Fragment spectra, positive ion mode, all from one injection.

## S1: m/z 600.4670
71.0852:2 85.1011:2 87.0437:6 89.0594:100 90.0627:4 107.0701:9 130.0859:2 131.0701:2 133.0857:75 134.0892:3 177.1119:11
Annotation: [M+NH4]+ of C30H62O10; probably Polidocanol, CCCCCCCCCCCCOCCOCCOCCOCCOCCOCCOCCOCCOCCO or a near isomer. Eluted at 19.0 min.
Ranked candidates for C30H62O10 [M+NH4]+: Polidocanol, CCCCCCCCCCCCOCCOCCOCCOCCOCCOCCOCCOCCOCCO, p=0.85; other, p=0.15
Peak formulas, by exact mass: 87.0437 C4H7O2+; 89.0594 C4H9O2+; 107.0701 C4H11O3+; 133.0857 C6H13O3+; 177.1119 C8H17O4+

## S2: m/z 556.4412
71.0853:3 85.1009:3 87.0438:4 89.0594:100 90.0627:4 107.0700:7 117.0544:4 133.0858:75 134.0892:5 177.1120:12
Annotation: [M+NH4]+ of C28H58O9; probably Octaethylene glycol monododecyl ether, CCCCCCCCCCCCOCCOCCOCCOCCOCCOCCOCCOCCO or a near isomer. Eluted at 19.1 min.
Ranked candidates for C28H58O9 [M+NH4]+: Octaethylene glycol monododecyl ether, CCCCCCCCCCCCOCCOCCOCCOCCOCCOCCOCCOCCO, p=0.71; other, p=0.29
Peak formulas, by exact mass: 87.0438 C4H7O2+; 89.0594 C4H9O2+; 107.0700 C4H11O3+; 133.0858 C6H13O3+; 177.1120 C8H17O4+

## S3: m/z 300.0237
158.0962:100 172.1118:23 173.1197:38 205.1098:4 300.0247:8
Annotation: Unknown. Eluted at 17.9 min.

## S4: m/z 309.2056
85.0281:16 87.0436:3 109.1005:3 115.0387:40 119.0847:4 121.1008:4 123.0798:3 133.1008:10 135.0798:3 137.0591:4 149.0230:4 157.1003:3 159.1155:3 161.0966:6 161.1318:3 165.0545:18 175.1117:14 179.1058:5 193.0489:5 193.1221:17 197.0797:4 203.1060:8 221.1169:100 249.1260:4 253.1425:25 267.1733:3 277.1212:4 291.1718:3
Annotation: C18H29O4+; most likely C18H28O4 as [M+H]+. No structure assigned. Eluted at 18.5 min.
Peak formulas, by exact mass: 85.0281 C4H5O2+; 115.0387 C5H7O3+; 121.1008 C9H13+; 133.1008 C10H13+; 137.0591 C8H9O2+; 149.0230 C8H5O3+; 161.0966 C11H13O+; 165.0545 C9H9O3+; 175.1117 C12H15O+; 179.1058 C11H15O2+; 193.1221 C12H17O2+; 221.1169 C13H17O3+ (loss of C5H12O); 253.1425 C14H21O4+ (loss of C4H8)

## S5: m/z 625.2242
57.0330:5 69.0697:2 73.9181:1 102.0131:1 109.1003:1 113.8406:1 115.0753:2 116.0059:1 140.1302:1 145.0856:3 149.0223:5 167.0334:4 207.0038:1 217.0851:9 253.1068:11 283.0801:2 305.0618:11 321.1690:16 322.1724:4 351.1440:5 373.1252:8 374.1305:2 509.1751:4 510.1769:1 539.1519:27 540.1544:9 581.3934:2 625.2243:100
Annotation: Tentative composition C31H38NaO12+. Eluted at 18.6 min.
Peak formulas, by exact mass: 57.0330 C3H5O+; 69.0697 C5H9+; 109.1003 C8H13+; 115.0753 C6H11O2+; 145.0856 C7H13O3+; 149.0223 C8H5O3+; 167.0334 C8H7O4+; 217.0851 C13H13O3+; 253.1068 C13H17O5+; 283.0801 C13H15O7+; 305.0618 C13H14NaO7+; 321.1690 C18H25O5+; 351.1440 C18H23O7+; 373.1252 C18H22NaO7+; 625.2243 C31H38NaO12+ (precursor)

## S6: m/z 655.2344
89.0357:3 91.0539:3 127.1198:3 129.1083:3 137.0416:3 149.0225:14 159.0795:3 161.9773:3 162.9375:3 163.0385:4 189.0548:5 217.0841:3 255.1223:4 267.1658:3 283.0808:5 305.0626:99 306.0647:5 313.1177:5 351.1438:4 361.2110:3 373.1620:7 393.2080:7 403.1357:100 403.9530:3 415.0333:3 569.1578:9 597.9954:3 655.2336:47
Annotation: Tentative composition C32H40NaO13+. Eluted at 18.3 min.
Peak formulas, by exact mass: 149.0225 C8H5O3+; 189.0548 C11H9O3+; 283.0808 C13H15O7+; 305.0626 C13H14NaO7+; 351.1438 C18H23O7+; 373.1620 C19H26NaO6+; 403.1357 C19H24NaO8+; 655.2336 C32H40NaO13+ (precursor)

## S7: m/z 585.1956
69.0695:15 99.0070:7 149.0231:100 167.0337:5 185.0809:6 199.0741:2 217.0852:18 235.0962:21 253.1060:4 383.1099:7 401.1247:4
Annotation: C30H33O12+; most likely C30H32O12 as [M+H]+. No structure assigned. Eluted at 18.1 min.
Peak formulas, by exact mass: 69.0695 C5H9+; 99.0070 C4H3O3+; 149.0231 C8H5O3+; 167.0337 C8H7O4+; 185.0809 C9H13O4+; 217.0852 C13H13O3+; 235.0962 C13H15O4+; 253.1060 C13H17O5+

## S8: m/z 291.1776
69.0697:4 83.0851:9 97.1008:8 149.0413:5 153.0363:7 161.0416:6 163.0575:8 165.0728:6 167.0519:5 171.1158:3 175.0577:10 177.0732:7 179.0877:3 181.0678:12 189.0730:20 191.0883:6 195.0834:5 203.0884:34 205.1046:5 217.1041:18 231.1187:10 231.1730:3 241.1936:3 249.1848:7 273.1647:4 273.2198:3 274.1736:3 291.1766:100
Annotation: Tentative composition C18H27OS+. Eluted at 18.4 min.
Peak formulas, by exact mass: 69.0697 C5H9+; 83.0851 C6H11+; 97.1008 C7H13+; 149.0413 C9H9S+; 153.0363 C8H9OS+; 161.0416 C10H9S+; 163.0575 C10H11S+; 165.0728 C10H13S+; 167.0519 C9H11OS+; 171.1158 C13H15+; 175.0577 C11H11S+; 177.0732 C11H13S+; 179.0877 C11H15S+; 181.0678 C10H13OS+; 189.0730 C12H13S+; 191.0883 C12H15S+; 195.0834 C11H15OS+ (loss of C7H12); 203.0884 C13H15S+ (loss of C5H12O); 205.1046 C13H17S+ (loss of C5H10O); 217.1041 C14H17S+ (loss of C4H10O); 231.1187 C15H19S+ (loss of C3H8O); 231.1730 C16H23O+ (loss of C2H4S); 241.1936 C18H25+ (loss of H2OS); 291.1766 C18H27OS+ (precursor)

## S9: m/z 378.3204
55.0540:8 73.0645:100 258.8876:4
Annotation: Tentative composition C20H44NO5+. Eluted at 17.9 min.
Ranked candidates for C20H40O5 [M+NH4]+: 1,6,11,16,21-pentaoxacyclopentacosane, C1CCOCCCCOCCCCOCCCCOCCCCOC1, p=0.48; other, p=0.52
Peak formulas, by exact mass: 55.0540 C4H7+; 73.0645 C4H9O+

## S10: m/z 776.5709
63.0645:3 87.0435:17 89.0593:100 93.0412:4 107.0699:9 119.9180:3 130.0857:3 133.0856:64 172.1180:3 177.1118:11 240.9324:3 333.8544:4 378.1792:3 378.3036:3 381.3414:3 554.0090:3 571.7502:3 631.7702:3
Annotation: Tentative composition C38H82NO14+. Eluted at 19.0 min.
Ranked candidates for C38H78O14 [M+NH4]+: CCCCCCCCCCCCOCCOCCOCCOCCOCCOCCOCCOCCOCCOCCOCCOCCOCCO, p=0.42; other, p=0.58
Peak formulas, by exact mass: 87.0435 C4H7O2+; 89.0593 C4H9O2+; 107.0699 C4H11O3+; 133.0856 C6H13O3+; 177.1118 C8H17O4+

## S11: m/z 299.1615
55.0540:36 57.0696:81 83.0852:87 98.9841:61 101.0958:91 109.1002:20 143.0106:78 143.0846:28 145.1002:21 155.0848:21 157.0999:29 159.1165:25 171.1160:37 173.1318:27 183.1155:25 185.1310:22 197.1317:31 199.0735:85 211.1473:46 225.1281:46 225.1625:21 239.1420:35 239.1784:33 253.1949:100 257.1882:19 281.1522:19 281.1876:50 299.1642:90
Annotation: Tentative composition C12H28O6P+. This scan alone may not settle the call. Eluted at 18.9 min.

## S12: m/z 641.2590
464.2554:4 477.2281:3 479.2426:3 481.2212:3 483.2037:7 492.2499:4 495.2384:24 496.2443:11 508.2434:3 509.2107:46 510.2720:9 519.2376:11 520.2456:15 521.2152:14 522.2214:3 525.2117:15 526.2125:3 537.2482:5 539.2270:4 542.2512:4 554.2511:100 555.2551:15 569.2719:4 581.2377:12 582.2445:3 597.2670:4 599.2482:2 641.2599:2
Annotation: C35H37N4O8+; most likely C35H36N4O8 as [M+H]+. No structure assigned. This scan alone may not settle the call. Eluted at 18.6 min.
Peak formulas, by exact mass: 495.2384 C30H31N4O3+; 521.2152 C30H33O8+; 525.2117 C30H29N4O5+; 539.2270 C31H31N4O5+; 581.2377 C33H33N4O6+ (loss of C2H4O2); 641.2599 C35H37N4O8+ (precursor)

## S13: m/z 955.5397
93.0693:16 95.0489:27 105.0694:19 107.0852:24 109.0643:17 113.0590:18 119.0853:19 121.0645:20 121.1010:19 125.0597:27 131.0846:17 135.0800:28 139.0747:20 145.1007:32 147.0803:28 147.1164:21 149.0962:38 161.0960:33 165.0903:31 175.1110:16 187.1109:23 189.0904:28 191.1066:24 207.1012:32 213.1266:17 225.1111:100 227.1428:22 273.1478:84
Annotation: By mass alone: 147.1164 C11H15+, 145.1007 C11H13+, 135.0800 C9H11O+, 125.0597 C7H9O2+, 121.1010 C9H13+, 121.0645 C8H9O+, 119.0853 C9H11+, 113.0590 C6H9O2+, 109.0643 C7H9O+, 107.0852 C8H11+, 105.0694 C8H9+, 95.0489 C6H7O+, 93.0693 C7H9+. Eluted at 18.1 min.

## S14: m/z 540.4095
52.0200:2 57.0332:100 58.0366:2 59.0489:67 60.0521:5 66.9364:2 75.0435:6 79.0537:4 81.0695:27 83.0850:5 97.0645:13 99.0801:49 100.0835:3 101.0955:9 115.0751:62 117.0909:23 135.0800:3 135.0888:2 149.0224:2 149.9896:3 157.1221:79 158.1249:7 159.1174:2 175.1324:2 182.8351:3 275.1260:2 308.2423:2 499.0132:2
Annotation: C27H58NO9+; most likely C27H54O9 as [M+NH4]+. No structure assigned. Likely class: Organooxygen compounds. Eluted at 17.9 min.
Ranked candidates for C27H54O9 [M+NH4]+: C=CCOCC(C)OCC(C)OCC(C)OCC(C)OCC(C)OCC(C)OCC(C)OCC(C)O (in silico), p=0.19; C=CCOC(C)COC(C)COC(C)COC(C)COC(C)COC(C)COC(C)COC(C)CO (in silico), p=0.03; other, p=0.78
Peak formulas, by exact mass: 57.0332 C3H5O+; 59.0489 C3H7O+; 75.0435 C3H7O2+; 79.0537 C6H7+; 81.0695 C6H9+; 83.0850 C6H11+; 97.0645 C6H9O+; 99.0801 C6H11O+; 101.0955 C6H13O+; 115.0751 C6H11O2+; 117.0909 C6H13O2+; 157.1221 C9H17O2+

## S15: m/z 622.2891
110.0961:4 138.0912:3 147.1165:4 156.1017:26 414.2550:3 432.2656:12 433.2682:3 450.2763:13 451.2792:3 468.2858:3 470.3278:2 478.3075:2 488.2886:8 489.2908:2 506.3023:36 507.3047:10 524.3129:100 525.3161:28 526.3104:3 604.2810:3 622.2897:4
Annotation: Precursor loses H3PO4 to 524.3129. By mass alone: 156.1017 C8H14NO2+. Eluted at 18.1 min.

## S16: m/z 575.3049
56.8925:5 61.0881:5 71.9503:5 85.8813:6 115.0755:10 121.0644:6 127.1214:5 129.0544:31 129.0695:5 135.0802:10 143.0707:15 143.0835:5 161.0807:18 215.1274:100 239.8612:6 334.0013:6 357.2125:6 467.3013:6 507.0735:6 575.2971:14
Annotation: Tentative composition C28H47O12+. Eluted at 18.7 min.
Ranked candidates for C28H46O12 [M+H]+: CC(CCC(=O)OCC1CCCC(OC(C(=O)O)C(C)C)O1)C(=O)OCC1CCCC(OC(C(=O)O)C(C)C)O1, p=0.14; other, p=0.86
Peak formulas, by exact mass: 115.0755 C6H11O2+; 121.0644 C8H9O+; 129.0544 C6H9O3+; 129.0695 C10H9+; 135.0802 C9H11O+; 143.0707 C7H11O3+; 161.0807 C7H13O4+; 215.1274 C11H19O4+

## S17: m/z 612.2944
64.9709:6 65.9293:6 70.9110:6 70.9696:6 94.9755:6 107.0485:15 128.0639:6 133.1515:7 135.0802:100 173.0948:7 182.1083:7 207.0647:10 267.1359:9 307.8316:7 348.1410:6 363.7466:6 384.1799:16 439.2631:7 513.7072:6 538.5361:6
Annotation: Tentative composition C37H42NO7+. This scan alone may not settle the call. Eluted at 17.9 min.
Peak formulas, by exact mass: 107.0485 C7H7O+; 135.0802 C9H11O+; 173.0948 C12H13O+; 207.0647 C11H11O4+; 384.1799 C22H26NO5+; 439.2631 C31H35O2+

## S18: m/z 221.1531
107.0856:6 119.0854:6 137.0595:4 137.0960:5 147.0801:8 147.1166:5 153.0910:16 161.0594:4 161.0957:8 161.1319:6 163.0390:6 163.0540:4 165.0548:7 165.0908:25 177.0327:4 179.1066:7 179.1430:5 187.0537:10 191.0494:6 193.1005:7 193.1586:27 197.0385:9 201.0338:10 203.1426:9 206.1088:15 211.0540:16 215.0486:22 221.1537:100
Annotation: C14H21O2+; most likely C14H20O2 as [M+H]+. No structure assigned. Eluted at 18.9 min.
Peak formulas, by exact mass: 107.0856 C8H11+; 119.0854 C9H11+; 137.0595 C8H9O2+ (loss of C6H12); 137.0960 C9H13O+ (loss of C5H8O); 147.0801 C10H11O+ (loss of C4H10O); 147.1166 C11H15+ (loss of C3H6O2); 153.0910 C9H13O2+ (loss of C5H8); 161.0957 C11H13O+ (loss of C3H8O); 161.1319 C12H17+ (loss of C2H4O2); 165.0908 C10H13O2+ (loss of C4H8); 179.1066 C11H15O2+ (loss of C3H6); 179.1430 C12H19O+ (loss of C2H2O); 193.1586 C13H21O+ (loss of CO); 203.1426 C14H19O+ (loss of H2O); 221.1537 C14H21O2+ (precursor)

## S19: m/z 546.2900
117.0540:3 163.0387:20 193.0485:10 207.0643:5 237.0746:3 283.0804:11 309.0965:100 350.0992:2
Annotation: Tentative composition C26H44NO11+. Some main peaks are unassigned, so the spectrum may be mixed. Eluted at 19.0 min.

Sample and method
Source given for the study: environmental samples
Mass spectrometer: Q Exactive
Preparation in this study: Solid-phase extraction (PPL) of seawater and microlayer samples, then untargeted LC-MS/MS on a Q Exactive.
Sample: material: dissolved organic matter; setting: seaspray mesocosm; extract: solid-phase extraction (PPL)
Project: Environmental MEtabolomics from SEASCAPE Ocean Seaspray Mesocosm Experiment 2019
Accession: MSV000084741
